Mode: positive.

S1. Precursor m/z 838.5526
184.0724:100 579.5351:13 651.5315:8 652.5302:9 653.5435:11 654.5559:8 655.4896:11 656.4791:9 779.4812:14[C41H73NaO10P+] 835.5963:9
Tentative composition C44H82NNaO10P+. This ion alone may not settle the call. Elutes at 10.5 min.

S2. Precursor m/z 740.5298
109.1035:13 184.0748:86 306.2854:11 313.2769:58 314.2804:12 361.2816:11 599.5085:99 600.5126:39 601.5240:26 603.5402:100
Precursor loses C2H8NO4P to 599.5085. Elutes at 12.0 min.

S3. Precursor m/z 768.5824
146.9812:21 184.0732:100 341.3017:12[C21H41O3+] 563.5354:12[C37H71O3+] 564.5397:7 627.5345:10[C41H71O4+] 629.5483:12[C41H73O4+] 709.5129:25[C41H74O7P+] 710.5133:12 768.5853:21[C44H83NO7P+ precursor]
Tentative composition C44H83NO7P+. Elutes at 11.8 min.

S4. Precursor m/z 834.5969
124.9991:7[C2H6O4P+] 146.9814:58 184.0728:100 629.5491:20[C41H73O4+] 651.5315:39 652.5379:20 653.5438:7 775.5238:34[C45H76O8P+] 776.5234:16[C44H75NO8P+] 834.5978:54[C48H85NO8P+ precursor]
Likely formula C48H84NO8P ([M+H]+, ion C48H85NO8P+). Likely class: Glycerophospholipids. This scan alone may not settle the call. Elutes at 11.3 min.

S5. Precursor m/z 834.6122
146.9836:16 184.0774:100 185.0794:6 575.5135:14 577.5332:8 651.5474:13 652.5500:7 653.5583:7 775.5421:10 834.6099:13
Tentative composition C48H84NO10+. This spectrum alone may not be enough to confirm it. Elutes at 11.9 min.

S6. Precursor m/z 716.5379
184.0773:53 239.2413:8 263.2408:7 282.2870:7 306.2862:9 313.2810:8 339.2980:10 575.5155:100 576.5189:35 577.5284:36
Precursor loses C2H8NO4P to 575.5155. Elutes at 12.1 min.

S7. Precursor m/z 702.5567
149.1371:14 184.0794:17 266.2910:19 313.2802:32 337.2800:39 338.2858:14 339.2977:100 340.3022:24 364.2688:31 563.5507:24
Unknown. Elutes at 12.4 min.

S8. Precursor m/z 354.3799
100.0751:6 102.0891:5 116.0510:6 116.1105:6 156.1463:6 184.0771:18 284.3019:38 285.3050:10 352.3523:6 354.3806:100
No confident match or formula. Elutes at 11.4 min.

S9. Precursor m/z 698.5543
149.1301:9 184.0748:8 264.2672:12[C18H34N+] 265.2626:9 266.2835:12[C18H36N+] 279.2678:16[C19H35O+] 313.2716:16[C19H37O3+] 339.2882:100[C21H39O3+] 364.2617:16[C25H34NO+] 561.5219:11[C37H69O3+]
Tentative composition C40H76NO8+. Elutes at 11.1 min.

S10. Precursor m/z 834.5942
146.9814:33 184.0724:100 207.9976:8 575.5009:22[C37H67O4+] 577.5198:8[C37H69O4+] 629.5477:7[C41H73O4+] 651.5288:22 653.5416:6 775.5218:12[C45H76O8P+] 834.5958:17[C48H85NO8P+ precursor]
Likely formula C48H84NO8P ([M+H]+, ion C48H85NO8P+). Likely class: Glycerophospholipids. This scan alone may not settle the call. Elutes at 11.9 min.

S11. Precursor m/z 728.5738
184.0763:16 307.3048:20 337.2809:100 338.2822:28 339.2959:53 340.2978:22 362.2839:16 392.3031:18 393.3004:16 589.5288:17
No annotation. Elutes at 12.5 min.

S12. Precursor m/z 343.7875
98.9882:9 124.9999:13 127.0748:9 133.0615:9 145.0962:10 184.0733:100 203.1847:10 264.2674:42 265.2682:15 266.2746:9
Unassigned. Elutes at 10.8 min.

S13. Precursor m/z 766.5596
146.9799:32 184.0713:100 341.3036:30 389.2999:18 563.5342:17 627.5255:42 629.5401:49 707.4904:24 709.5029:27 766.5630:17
Precursor loses C3H9N to 707.4904. Elutes at 11.1 min.

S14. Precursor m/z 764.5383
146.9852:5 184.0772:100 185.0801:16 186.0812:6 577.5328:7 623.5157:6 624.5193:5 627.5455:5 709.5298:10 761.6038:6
Tentative composition C40H79NO10P+. Elutes at 11.9 min.

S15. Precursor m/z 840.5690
184.0730:100 185.0749:8 579.5321:22[C37H71O4+] 580.5326:13 654.5526:14[C39H77NO4P+] 655.5612:7 657.5065:10 693.4035:7 752.4805:10[C41H71NO9P+] 780.4770:8
Likely the lipid PC 38:5;O2 (C46H82NO10P, [M+H]+). Elutes at 11.0 min.

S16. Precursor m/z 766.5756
146.9833:40[C4H4O4P+] 184.0754:100 186.0784:27 274.0945:17 341.3110:30 389.3100:26 625.5281:16[C38H74O4P+] 627.5389:50 629.5591:85[C38H78O4P+] 707.5040:17[C41H72O7P+]
Tentative composition C44H81NO7P+. Likely class: Glycerophospholipids. Elutes at 10.8 min.

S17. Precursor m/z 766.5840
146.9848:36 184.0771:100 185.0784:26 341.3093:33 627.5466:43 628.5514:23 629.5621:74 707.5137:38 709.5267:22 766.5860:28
Precursor loses C3H9N to 707.5137. Elutes at 10.9 min.

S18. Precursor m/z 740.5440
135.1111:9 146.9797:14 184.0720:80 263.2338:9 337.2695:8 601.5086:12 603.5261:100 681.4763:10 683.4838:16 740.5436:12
Low-mass fragments fit 135.1111 C5H15N2O2+. Elutes at 10.5 min.

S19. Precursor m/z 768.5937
146.9832:20[C4H4O4P+] 184.0762:100 341.3096:7 563.5455:12 564.5485:7[C40H70N+] 627.5421:14 629.5585:12[C38H78O4P+] 709.5225:27 710.5264:12 768.5972:21
A weak lead: PC O-36:4, C44H82NO7P, [M+H]+. This scan alone may not settle the call. Elutes at 11.8 min.

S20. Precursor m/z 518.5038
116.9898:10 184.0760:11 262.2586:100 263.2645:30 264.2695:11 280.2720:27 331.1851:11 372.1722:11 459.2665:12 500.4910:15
Precursor loses H2O to 500.4910. Elutes at 12.4 min.

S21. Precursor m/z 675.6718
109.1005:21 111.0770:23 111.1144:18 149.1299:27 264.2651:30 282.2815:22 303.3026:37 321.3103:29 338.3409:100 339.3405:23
The ion is C44H87N2O2+. This scan alone may not settle the call. Elutes at 10.6 min.

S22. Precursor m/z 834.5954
146.9822:29 184.0735:100 185.0752:9 627.5342:9[C41H71O4+] 651.5300:21 652.5291:13 653.5444:9 775.5244:11[C45H76O8P+] 776.5289:12 834.5968:15[C48H85NO8P+ precursor]
Likely the lipid PC 40:6 (C48H84NO8P, [M+H]+). Elutes at 10.8 min.

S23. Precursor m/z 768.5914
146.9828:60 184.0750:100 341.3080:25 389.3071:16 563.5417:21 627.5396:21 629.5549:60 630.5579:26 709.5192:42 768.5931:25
Precursor loses C3H9N to 709.5192. Elutes at 11.3 min.

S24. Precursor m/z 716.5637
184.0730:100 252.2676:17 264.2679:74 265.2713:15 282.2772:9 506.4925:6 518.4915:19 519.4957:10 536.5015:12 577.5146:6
Ranked ion formulas (unconfirmed): C47H74NO4+, score 0.18. Precursor loses C6H12O6 to 536.5015. Elutes at 11.1 min.

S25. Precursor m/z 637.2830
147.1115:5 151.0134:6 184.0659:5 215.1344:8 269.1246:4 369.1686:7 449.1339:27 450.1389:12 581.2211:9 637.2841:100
Precursor loses C4H8 to 581.2211. Low-mass fragments fit 147.1115 C6H15N2O2+. Elutes at 10.7 min.

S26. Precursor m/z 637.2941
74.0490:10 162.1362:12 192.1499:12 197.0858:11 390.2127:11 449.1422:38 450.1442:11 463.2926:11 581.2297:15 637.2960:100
Precursor loses C4H8 to 581.2297. Elutes at 10.7 min.

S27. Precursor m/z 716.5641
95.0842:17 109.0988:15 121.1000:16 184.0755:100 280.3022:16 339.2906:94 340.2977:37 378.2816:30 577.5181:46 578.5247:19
No confident match or formula. Elutes at 12.6 min.

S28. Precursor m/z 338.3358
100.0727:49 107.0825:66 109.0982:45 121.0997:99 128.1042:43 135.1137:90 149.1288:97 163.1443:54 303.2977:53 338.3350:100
Precursor loses H2O + NH3 to 303.2977. Elutes at 10.5 min.

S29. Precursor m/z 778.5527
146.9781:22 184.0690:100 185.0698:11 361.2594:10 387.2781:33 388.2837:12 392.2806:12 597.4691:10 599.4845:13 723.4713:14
Tentative composition C41H81NO10P+. This spectrum alone may not be enough to confirm it. Elutes at 10.4 min.

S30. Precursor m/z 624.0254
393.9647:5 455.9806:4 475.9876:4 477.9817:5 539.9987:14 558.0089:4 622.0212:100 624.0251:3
Reads as inorganic or metal-containing ion. This scan alone may not settle the call. Elutes at 10.7 min.

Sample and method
Source: Homo sapiens
Mass spectrometer: maXis
Method: organic extract, maXis
Material: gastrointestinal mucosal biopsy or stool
Data set: Human dataset
